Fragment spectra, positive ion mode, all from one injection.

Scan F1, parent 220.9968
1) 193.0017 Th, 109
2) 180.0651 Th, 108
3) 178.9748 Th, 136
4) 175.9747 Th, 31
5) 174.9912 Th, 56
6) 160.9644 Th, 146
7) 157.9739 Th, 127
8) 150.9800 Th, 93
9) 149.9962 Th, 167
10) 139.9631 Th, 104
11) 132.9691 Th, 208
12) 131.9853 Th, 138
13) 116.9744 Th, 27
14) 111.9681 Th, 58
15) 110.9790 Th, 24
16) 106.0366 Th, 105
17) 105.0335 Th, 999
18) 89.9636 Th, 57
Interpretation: Likely iron adduct ion: FeC3H9N4O4+. (p = 0.84). Elutes at 0.6 min.

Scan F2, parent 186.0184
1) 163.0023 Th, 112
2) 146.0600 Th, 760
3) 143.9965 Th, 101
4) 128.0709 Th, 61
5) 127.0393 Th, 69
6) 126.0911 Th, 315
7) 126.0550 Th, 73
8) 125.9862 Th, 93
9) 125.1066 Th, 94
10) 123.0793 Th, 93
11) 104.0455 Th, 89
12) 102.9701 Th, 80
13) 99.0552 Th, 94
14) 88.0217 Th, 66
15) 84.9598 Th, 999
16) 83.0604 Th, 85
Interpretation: Tentative composition C10H4NO3+. May be an in-source fragment. Much of the strong signal is not assigned to this ion. Elutes at 0.6 min.

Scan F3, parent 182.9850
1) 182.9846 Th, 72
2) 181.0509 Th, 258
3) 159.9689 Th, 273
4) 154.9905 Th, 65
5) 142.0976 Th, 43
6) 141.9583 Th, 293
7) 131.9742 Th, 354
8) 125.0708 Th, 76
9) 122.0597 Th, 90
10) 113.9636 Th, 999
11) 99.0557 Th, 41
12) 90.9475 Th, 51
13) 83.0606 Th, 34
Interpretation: Likely inorganic or metal-containing ion. (p = 0.80). Elutes at 0.6 min.

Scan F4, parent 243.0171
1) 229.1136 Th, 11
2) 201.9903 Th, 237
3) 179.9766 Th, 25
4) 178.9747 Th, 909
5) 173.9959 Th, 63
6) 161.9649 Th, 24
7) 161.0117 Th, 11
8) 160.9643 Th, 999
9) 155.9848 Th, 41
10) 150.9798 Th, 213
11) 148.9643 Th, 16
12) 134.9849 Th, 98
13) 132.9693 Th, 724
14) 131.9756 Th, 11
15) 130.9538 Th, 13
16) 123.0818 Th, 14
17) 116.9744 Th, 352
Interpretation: Likely inorganic or metal-containing ion. (p = 0.80). Elutes at 0.6 min.

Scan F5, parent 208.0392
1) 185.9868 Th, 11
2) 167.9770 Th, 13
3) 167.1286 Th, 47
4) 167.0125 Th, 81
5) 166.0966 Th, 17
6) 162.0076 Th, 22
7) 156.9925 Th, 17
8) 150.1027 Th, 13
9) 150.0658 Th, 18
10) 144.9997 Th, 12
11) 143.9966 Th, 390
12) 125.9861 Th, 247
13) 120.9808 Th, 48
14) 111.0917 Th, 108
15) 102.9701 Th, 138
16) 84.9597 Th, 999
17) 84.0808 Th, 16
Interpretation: Likely calcium adduct ion: CaC7H10N3O2+. (p = 0.60). Elutes at 0.6 min.

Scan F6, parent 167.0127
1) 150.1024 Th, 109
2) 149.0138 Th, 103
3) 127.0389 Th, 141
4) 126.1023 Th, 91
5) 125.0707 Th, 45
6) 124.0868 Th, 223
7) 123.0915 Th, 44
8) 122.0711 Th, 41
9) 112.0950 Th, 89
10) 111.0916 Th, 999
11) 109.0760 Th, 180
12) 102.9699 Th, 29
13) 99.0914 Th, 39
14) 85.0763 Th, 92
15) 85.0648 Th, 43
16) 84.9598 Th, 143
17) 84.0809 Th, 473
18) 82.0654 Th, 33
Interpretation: No formula scored well. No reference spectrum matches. Elutes at 0.6 min.

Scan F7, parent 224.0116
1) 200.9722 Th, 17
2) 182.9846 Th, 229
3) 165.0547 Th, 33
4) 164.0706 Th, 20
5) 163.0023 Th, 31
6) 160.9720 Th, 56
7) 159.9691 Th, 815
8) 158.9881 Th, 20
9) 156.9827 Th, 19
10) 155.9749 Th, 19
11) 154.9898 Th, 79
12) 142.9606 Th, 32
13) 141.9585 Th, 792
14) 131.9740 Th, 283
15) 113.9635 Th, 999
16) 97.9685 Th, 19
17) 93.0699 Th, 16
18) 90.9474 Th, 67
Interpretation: Likely inorganic or metal-containing ion. (p = 0.80). Elutes at 0.6 min.

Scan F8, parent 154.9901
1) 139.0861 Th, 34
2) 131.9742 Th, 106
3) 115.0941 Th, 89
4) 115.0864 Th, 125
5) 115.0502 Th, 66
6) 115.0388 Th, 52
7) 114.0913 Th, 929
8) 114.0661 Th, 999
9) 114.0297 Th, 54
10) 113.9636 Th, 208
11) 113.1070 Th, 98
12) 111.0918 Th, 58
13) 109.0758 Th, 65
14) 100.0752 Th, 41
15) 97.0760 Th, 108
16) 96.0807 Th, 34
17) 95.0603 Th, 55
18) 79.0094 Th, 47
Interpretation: Likely iron adduct ion: FeC4H7N2O+. This scan alone may not settle the call. (p = 0.90). Elutes at 0.7 min.

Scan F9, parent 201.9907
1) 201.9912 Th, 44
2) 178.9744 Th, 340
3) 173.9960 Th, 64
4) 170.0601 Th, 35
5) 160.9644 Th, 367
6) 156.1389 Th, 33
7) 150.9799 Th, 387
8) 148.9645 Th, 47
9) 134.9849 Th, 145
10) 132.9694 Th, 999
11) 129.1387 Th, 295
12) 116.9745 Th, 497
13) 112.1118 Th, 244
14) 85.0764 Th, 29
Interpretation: Likely inorganic or metal-containing ion. (p = 0.80). Elutes at 0.7 min.

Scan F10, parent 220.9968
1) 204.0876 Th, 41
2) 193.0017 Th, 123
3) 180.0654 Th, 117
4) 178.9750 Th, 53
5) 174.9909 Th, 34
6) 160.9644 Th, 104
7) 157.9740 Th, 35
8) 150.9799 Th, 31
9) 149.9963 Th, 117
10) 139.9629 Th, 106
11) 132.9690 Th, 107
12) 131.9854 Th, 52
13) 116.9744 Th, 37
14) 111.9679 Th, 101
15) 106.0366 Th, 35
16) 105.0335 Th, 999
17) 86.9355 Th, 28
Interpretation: Likely iron adduct ion: FeC3H9N4O4+. (p = 0.84). Elutes at 0.7 min.

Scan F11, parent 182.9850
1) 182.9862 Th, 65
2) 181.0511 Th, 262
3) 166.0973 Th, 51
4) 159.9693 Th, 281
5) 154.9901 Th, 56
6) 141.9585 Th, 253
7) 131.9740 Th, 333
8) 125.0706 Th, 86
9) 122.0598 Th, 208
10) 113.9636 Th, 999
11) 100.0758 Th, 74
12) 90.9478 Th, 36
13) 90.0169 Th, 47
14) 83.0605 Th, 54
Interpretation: Likely inorganic or metal-containing ion. (p = 0.80). Elutes at 0.7 min.

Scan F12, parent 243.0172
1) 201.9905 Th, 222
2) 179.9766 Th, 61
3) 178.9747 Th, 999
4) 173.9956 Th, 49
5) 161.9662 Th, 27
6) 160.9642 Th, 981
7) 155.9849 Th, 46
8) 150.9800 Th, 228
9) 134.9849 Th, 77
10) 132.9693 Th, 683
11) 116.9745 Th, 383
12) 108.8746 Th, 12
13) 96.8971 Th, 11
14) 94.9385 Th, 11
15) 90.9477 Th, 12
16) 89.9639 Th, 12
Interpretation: Likely inorganic or metal-containing ion. (p = 0.80). Elutes at 0.7 min.

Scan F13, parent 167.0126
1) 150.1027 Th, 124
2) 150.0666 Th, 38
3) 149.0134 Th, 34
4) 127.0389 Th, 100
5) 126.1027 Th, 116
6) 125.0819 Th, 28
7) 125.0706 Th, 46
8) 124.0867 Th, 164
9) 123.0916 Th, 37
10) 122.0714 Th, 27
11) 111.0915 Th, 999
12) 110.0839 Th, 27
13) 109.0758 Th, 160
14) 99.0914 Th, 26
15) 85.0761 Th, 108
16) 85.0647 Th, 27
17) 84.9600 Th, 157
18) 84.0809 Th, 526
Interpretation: No formula scored well. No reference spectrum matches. Elutes at 0.7 min.

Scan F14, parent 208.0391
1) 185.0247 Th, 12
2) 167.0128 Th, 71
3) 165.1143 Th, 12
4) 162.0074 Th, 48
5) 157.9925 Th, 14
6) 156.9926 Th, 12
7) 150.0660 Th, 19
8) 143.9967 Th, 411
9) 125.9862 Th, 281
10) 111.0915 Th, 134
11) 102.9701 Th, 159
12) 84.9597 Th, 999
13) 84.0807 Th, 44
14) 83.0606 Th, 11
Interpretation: Likely calcium adduct ion: CaC7H10N3O2+. (p = 0.60). Elutes at 0.7 min.

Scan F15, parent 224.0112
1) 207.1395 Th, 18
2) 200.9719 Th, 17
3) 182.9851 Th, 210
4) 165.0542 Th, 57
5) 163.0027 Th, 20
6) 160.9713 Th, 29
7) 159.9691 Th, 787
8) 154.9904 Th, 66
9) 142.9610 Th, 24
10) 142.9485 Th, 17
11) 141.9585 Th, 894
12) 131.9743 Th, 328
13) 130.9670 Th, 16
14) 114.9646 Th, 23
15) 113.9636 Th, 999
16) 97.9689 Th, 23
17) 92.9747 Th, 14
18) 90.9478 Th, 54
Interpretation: Likely inorganic or metal-containing ion. (p = 0.80). Elutes at 0.7 min.

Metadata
Acquired on: Q Exactive
Method: C18 RP-UHPLC, Q Exactive, positive mode
Run type: blank
MassIVE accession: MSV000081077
